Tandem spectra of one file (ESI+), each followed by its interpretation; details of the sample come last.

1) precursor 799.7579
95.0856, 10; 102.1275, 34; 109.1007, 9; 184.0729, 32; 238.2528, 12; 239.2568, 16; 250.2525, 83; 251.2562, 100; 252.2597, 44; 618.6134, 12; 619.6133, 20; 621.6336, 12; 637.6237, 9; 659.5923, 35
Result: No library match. No formula scored well. By mass alone: 109.1007 C8H13+, 102.1275 C6H16N+, 95.0856 C7H11+. Observed at 17.4 min. CE 30.

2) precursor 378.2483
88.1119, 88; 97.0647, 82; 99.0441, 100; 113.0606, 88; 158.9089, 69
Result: Composition C18H36NO7+; not identified further. This scan alone may not settle the call. Confidence 0.97. The spectrum may be mixed. Observed at 17.3 min. CE 30.
Assigned peaks: 97.0647 = C6H9O+; 99.0441 = C5H7O2+

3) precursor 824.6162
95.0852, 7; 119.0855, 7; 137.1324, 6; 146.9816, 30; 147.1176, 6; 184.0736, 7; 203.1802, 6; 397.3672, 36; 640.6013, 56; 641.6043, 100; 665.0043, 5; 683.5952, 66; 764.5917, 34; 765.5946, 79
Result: Composition C47H87NO8P+; not identified further. Observed at 17.3 min. CE 30.

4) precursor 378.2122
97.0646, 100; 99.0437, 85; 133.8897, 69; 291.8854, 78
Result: Tentative composition C17H32NO8+. This scan alone may not settle the call. Confidence 0.88. Observed at 17.4 min. CE 30.
Assigned peaks: 97.0646 = C6H9O+; 99.0437 = C5H7O2+

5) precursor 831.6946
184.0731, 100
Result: C47H96N2O7P+; most likely C47H95N2O7P as [M+H]+. No structure assigned. Confidence 0.83. Observed at 17.3 min. CE 30.
Assigned peaks: 184.0731 = C5H15NO4P+

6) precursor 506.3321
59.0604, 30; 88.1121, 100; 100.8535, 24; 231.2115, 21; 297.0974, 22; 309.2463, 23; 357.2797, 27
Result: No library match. No formula scored well. By mass alone: 88.1121 C5H14N+, 59.0604 C2H7N2+. Observed at 17.3 min. CE 30.

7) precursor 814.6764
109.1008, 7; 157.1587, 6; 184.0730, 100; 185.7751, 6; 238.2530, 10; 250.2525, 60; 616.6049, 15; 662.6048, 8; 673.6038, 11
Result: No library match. No formula scored well. By mass alone: 157.1587 C10H21O+, 109.1008 C8H13+. Observed at 17.3 min. CE 30.

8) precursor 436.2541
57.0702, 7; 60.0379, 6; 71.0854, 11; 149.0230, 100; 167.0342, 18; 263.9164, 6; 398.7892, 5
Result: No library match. No formula scored well. By mass alone: 71.0854 C5H11+, 57.0702 C4H9+. The spectrum may be mixed. Observed at 17.3 min. CE 30.

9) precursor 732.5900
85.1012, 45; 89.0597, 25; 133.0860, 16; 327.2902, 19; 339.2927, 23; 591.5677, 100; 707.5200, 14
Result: Tentative composition C41H83NO7P+. Observed at 17.3 min. CE 30.

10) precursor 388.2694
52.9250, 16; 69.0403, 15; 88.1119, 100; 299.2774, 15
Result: Tentative composition C20H38NO6+. This ion alone may not settle the call. Confidence 0.64. Observed at 17.3 min. CE 30.
Assigned peaks: 88.1119 = C5H14N+

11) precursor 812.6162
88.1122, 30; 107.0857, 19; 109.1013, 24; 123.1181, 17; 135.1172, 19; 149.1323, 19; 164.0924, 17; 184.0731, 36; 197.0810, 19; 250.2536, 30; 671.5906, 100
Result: Tentative composition C46H87NO8P+. Confidence 0.77. Observed at 17.3 min. CE 30.
Assigned peaks: 88.1122 = C5H14N+; 107.0857 = C8H11+; 109.1013 = C8H13+; 135.1172 = C10H15+; 149.1323 = C11H17+; 164.0924 = C6H14NO4+; 184.0731 = C5H15NO4P+; 197.0810 = C10H13O4+

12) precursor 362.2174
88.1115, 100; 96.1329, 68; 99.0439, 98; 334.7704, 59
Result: Composition C17H32NO7+; not identified further. This scan alone may not settle the call. Confidence 0.91. Observed at 17.3 min. CE 30.
Assigned peaks: 99.0439 = C5H7O2+

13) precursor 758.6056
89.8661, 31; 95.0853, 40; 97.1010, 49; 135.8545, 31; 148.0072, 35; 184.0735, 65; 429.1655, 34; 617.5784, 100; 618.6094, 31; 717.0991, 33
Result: Tentative composition C43H85NO7P+. Class: Glycerophospholipids. Confidence 0.75. Observed at 17.3 min. CE 30.
Assigned peaks: 95.0853 = C7H11+; 97.1010 = C7H13+; 184.0735 = C5H15NO4P+

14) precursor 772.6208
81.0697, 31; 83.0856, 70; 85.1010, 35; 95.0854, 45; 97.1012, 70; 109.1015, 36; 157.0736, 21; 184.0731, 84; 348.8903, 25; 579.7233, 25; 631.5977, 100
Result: Tentative composition C44H87NO7P+. Class: Glycerophospholipids. Confidence 0.89. Observed at 17.3 min. CE 30.
Assigned peaks: 81.0697 = C6H9+; 83.0856 = C6H11+; 85.1010 = C6H13+; 95.0854 = C7H11+; 97.1012 = C7H13+; 109.1015 = C8H13+; 184.0731 = C5H15NO4P+

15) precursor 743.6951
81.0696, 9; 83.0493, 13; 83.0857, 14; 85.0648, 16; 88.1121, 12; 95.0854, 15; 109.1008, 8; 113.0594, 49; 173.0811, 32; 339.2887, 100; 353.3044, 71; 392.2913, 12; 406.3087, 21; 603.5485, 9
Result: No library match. No formula scored well. By mass alone: 113.0594 C6H9O2+, 109.1008 C8H13+, 95.0854 C7H11+, 88.1121 C5H14N+, 85.0648 C5H9O+, 83.0857 C6H11+, 83.0493 C5H7O+, 81.0696 C6H9+. Observed at 17.3 min. CE 30.

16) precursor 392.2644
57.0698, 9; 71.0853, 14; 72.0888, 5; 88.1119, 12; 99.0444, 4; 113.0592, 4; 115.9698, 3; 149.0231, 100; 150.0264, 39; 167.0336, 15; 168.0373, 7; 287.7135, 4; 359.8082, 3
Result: Tentative composition C19H38NO7+. This ion alone may not settle the call. Confidence 0.56. The spectrum may be mixed. Observed at 17.3 min. CE 30.
Assigned peaks: 57.0698 = C4H9+; 71.0853 = C5H11+; 88.1119 = C5H14N+; 113.0592 = C6H9O2+; 149.0231 = C8H5O3+; 167.0336 = C8H7O4+

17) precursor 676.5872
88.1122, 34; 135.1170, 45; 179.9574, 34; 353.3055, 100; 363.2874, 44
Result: Composition C42H78NO5+; not identified further. Observed at 17.3 min. CE 30.

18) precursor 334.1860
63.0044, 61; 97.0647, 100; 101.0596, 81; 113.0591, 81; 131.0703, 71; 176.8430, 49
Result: Tentative composition C15H28NO7+. This scan alone may not settle the call. Confidence 0.88. Observed at 17.4 min. CE 30.
Assigned peaks: 97.0647 = C6H9O+; 101.0596 = C5H9O2+; 113.0591 = C6H9O2+; 131.0703 = C6H11O3+

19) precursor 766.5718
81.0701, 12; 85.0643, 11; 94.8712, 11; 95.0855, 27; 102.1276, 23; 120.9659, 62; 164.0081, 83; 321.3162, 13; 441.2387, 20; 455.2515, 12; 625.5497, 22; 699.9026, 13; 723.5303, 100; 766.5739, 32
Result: C42H82NNaO7P+; most likely C42H82NO7P as [M+Na]+. No structure assigned. Class: Glycerophospholipids. Confidence 0.85. Observed at 17.3 min. CE 30.
Assigned peaks: 81.0701 = C6H9+; 85.0643 = C5H9O+; 95.0855 = C7H11+; 102.1276 = C6H16N+; 164.0081 = C2H8NNaO4P+; 455.2515 = C22H41NaO6P+; 723.5303 = C40H77NaO7P+ loss of C2H5N; 766.5739 = C42H82NNaO7P+ (precursor)

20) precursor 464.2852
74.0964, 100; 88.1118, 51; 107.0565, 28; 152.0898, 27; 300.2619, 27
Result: Tentative composition C22H42NO9+. This ion alone may not settle the call. Confidence 0.81. The spectrum may be mixed. Observed at 17.3 min. CE 30.
Assigned peaks: 74.0964 = C4H12N+; 88.1118 = C5H14N+

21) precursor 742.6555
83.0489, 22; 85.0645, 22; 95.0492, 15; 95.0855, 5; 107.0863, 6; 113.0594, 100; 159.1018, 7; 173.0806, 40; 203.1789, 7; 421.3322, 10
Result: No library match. Formula candidates: C44H88NO7+, score 0.96. Top candidate: [M+H]+ of C44H87NO7. If C44H88NO7+: peaks explained: 203.1789 C15H23+, 173.0806 C8H13O4+, 159.1018 C8H15O3+, 113.0594 C6H9O2+, 107.0863 C8H11+, 95.0855 C7H11+, 95.0492 C6H7O+, 85.0645 C5H9O+, 83.0489 C5H7O+. The spectrum may be mixed. Observed at 17.3 min. CE 30.

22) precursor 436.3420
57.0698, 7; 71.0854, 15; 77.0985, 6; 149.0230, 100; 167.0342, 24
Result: C26H46NO4+; most likely C26H42O4 as [M+NH4]+. No structure assigned. Class: Benzene and substituted derivatives. Confidence 0.93. Observed at 17.3 min. CE 30.
Ranked candidates for C26H42O4 [M+NH4]+: Dinonyl phthalate, CCCCCCCCCOC(=O)c1ccccc1C(=O)OCCCCCCCCC: 0.11; Octyl decyl phthalate, CCCCCCCCCCOC(=O)c1ccccc1C(=O)OCCCCCCCC: 0.05; 1-O-heptyl 2-O-undecyl benzene-1,2-dicarboxylate, CCCCCCCCCCCOC(=O)c1ccccc1C(=O)OCCCCCCC: 0.04; bis(2-ethylheptyl) benzene-1,2-dicarboxylate, CCCCCC(CC)COC(=O)c1ccccc1C(=O)OCC(CC)CCCCC: 0.03; none of these: 0.77
Assigned peaks: 57.0698 = C4H9+; 71.0854 = C5H11+; 149.0230 = C8H5O3+; 167.0342 = C8H7O4+

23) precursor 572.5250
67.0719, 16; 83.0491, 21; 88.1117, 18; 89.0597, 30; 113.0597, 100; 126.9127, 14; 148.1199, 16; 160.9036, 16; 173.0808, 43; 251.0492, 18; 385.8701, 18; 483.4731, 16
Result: Tentative composition C34H70NO5+. This scan alone may not settle the call. Confidence 0.76. Observed at 17.4 min. CE 30.
Assigned peaks: 83.0491 = C5H7O+; 88.1117 = C5H14N+; 113.0597 = C6H9O2+; 173.0808 = C8H13O4+

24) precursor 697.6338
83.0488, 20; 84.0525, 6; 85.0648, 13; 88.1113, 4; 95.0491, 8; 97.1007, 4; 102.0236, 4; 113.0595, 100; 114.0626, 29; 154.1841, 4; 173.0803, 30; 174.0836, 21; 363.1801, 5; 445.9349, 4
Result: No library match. Formula candidates: C43H85O6+, score 0.92. Top candidate: [M+H]+ of C43H84O6. If C43H85O6+: fragments: 173.0803 C8H13O4+, 113.0595 C6H9O2+, 97.1007 C7H13+, 95.0491 C6H7O+, 85.0648 C5H9O+, 83.0488 C5H7O+. Observed at 17.4 min. CE 30.

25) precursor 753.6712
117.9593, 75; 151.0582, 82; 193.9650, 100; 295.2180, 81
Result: Tentative composition C45H89N2O6+. This ion alone may not settle the call. Some main peaks are unassigned, so the spectrum may be mixed. Observed at 17.4 min. CE 30.

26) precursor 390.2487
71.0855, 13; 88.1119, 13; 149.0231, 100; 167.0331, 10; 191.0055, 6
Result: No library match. No formula scored well. By mass alone: 88.1119 C5H14N+, 71.0855 C5H11+. Observed at 17.3 min. CE 30.

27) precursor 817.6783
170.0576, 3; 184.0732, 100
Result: A weak lead: PC O-38:2, C46H90NO7P, [M+NH4]+. Confidence 0.69. Observed at 17.3 min. CE 30.
Assigned peaks: 184.0732 = C5H15NO4P+

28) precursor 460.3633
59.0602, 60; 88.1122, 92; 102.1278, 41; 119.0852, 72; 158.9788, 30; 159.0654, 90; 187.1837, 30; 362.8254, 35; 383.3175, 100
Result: Composition C25H50NO6+; not identified further. Class: Glycerolipids. Confidence 0.97. The spectrum may be mixed. Observed at 17.3 min. CE 30.
Assigned peaks: 119.0852 = C9H11+; 159.0654 = C7H11O4+

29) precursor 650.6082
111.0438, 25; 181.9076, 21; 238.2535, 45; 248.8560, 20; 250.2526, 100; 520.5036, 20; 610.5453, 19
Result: A weak lead: Cer 41:2;O3, C41H79NO4, [M+H]+. Confidence 0.54. Observed at 17.4 min. CE 30.
Assigned peaks: 111.0438 = C6H7O2+; 250.2526 = C17H32N+

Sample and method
Sample origin: Caenorhabditis elegans
Mass spectrometer: Thermo Orbitrap ID-X Tribrid
Study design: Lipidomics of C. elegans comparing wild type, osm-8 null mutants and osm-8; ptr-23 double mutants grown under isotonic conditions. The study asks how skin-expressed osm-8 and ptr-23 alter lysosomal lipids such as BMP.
Material: whole worms (day 1 adults)
Medium: NGM plates with OP50, 51 mM NaCl
Method: positive mode lipidomics, C18
Genotype: wild type
Time: day 1 adult
Data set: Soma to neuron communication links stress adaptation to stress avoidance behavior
